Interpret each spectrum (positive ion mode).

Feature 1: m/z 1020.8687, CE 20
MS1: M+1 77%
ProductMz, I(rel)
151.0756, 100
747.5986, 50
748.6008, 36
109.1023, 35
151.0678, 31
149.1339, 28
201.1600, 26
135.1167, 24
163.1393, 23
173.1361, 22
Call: Fragments with one fitting formula: 109.1023 C8H13+. tR 9.7 min.

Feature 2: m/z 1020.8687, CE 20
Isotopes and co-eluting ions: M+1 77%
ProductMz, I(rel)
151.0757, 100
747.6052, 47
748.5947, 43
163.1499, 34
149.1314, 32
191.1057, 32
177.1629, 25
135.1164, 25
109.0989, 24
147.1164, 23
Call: Fragments with one fitting formula: 147.1164 C11H15+. tR 9.7 min.

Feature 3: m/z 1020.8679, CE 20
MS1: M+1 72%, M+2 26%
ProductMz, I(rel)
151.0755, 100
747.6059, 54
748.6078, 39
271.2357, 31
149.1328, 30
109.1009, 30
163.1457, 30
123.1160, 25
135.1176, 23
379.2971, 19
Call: Fragments with one fitting formula: 109.1009 C8H13+. tR 9.7 min.

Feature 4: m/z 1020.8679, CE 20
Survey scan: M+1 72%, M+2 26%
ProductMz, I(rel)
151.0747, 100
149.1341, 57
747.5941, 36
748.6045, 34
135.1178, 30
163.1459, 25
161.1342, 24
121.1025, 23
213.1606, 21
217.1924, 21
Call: Unassigned. tR 9.7 min.

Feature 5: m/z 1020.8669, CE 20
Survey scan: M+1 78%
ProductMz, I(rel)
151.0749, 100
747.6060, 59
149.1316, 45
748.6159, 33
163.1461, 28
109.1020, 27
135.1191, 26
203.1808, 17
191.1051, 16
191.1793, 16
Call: Fragments with one fitting formula: 109.1020 C8H13+. tR 9.7 min.

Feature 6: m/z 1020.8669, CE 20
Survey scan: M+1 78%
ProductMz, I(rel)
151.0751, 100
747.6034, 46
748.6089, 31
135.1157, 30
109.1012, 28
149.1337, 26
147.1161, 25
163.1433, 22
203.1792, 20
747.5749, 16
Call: Fragments with one fitting formula: 163.1433 C7H19N2O2+, 109.1012 C8H13+. tR 9.7 min.

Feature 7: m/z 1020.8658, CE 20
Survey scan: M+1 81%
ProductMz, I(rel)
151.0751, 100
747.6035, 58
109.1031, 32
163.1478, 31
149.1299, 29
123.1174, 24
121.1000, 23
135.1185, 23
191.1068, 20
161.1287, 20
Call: Fragments with one fitting formula: 163.1478 C12H19+. tR 9.7 min.

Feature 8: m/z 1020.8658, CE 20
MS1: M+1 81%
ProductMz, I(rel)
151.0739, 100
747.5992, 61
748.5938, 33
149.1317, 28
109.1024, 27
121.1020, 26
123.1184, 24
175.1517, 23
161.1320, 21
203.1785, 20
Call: Fragments with one fitting formula: 161.1320 C12H17+. tR 9.7 min.

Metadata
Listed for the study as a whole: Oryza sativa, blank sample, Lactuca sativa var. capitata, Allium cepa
Instrument: Waters Xevo G2 Q-Tof
Run details: tissue: leaf; organism: Laurus nobilis
Dataset: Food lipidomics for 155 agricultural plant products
